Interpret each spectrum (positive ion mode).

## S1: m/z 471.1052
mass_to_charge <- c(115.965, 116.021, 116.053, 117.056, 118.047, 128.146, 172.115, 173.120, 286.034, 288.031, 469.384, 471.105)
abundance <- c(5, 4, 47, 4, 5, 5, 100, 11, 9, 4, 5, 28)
Reads as aluminium adduct ion (AlC17H25O12Na+). Retention time: 11.7 min.

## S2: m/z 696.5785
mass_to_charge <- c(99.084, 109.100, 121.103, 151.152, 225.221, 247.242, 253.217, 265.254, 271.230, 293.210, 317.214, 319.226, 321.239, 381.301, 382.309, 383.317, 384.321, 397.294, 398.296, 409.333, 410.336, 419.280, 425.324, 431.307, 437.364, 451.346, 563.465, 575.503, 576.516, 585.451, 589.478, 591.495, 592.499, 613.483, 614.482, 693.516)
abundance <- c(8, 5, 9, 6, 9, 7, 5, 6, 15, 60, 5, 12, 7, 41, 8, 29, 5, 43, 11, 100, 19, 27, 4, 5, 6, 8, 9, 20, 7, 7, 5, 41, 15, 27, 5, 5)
Best ion formula, uncertain: C41H78NO7+. This ion alone may not settle the call. Retention time: 11.7 min.

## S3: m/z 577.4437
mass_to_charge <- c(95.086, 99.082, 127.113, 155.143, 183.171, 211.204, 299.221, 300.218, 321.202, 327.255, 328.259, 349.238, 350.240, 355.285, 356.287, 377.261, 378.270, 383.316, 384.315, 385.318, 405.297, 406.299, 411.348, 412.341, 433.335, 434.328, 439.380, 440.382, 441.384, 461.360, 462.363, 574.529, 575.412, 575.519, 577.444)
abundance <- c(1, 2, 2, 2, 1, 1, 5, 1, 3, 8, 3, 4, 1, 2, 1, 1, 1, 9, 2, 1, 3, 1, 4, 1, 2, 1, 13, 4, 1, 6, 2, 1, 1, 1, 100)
annotation <- c("C7H11+", "C6H11O+", "C8H15O+", "C10H19O+", NA, NA, "C15H32NaO4+", NA, NA, "C19H35O4+", NA, "C19H34NaO4+", NA, "C19H40NaO4+", NA, NA, NA, "C21H44NaO4+", NA, NA, NA, NA, "C25H47O4+", NA, NA, NA, "C27H51O4+", NA, NA, NA, NA, NA, NA, NA, "C33H62NaO6+ (precursor)")
Best ion formula, uncertain: C33H62NaO6+. Retention time: 11.7 min.

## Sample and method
Source given for the study: food metagenome
Mass spectrometer: maXis
Material: Cream_heavy_fluid
Extract: ethanol
Method: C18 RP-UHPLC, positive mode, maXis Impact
Data set: GFOP - Food - Plate8 normalLQ
MassIVE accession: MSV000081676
